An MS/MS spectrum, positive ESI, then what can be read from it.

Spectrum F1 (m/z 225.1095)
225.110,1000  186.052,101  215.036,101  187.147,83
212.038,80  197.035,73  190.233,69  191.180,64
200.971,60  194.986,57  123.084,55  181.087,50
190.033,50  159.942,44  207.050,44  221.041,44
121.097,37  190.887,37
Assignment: The ion is C10H18NaO4+. This ion alone may not settle the call. Elutes at 3.4 min.

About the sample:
Organism or sample type: Homo sapiens
Acquired on: impact
Study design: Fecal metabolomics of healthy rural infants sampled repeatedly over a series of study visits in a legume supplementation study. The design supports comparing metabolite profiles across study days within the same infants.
This injection: time: day 6; extract: ethanol-water (9:1); material: feces; clinical group: healthy; method: C18 reverse phase, ESI positive, Maxis Impact HD
Study: Malawi Legume Study
